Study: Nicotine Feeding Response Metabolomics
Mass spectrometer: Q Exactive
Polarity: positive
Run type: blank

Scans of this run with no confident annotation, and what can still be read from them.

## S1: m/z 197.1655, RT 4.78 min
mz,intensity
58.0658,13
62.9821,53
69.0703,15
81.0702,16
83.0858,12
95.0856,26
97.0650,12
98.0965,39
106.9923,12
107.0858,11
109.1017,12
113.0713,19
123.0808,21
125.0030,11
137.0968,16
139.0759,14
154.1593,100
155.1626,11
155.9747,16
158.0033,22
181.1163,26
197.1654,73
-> Best ion formula, uncertain: C11H21N2O+. The call may need more than this one scan.
Peak formulas, by exact mass: 197.1654 C11H21N2O+ (precursor) | 154.1593 C10H20N+ (HNCO lost) | 137.0968 C9H13O+ (C2H8N2 lost) | 123.0808 C8H11O+ (C3H10N2 lost) | 113.0713 C5H9N2O+ (C6H12 lost) | 109.1017 C8H13+ (C3H8N2O lost) | 107.0858 C8H11+ (C3H10N2O lost) | 98.0965 C6H12N+ (C5H9NO lost) | 97.0650 C6H9O+ | 95.0856 C7H11+ | 83.0858 C6H11+ | 81.0702 C6H9+ | 69.0703 C5H9+ | 58.0658 C3H8N+

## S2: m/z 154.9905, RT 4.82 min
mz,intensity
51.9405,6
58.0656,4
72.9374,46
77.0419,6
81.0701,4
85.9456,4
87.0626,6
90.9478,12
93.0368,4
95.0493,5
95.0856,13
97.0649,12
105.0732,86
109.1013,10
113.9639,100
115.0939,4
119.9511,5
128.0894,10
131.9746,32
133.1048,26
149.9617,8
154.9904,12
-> Likely iron adduct ion: FeC4H7N2O+.

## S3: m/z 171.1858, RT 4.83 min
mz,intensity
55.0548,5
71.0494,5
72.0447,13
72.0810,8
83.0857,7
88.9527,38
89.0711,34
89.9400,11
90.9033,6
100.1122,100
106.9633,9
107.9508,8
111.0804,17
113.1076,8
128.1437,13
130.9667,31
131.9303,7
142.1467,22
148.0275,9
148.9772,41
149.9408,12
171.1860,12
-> Likely formula C10H22N2 ([M+H]+, ion C10H23N2+). Some main peaks are unassigned, so the spectrum may be mixed.
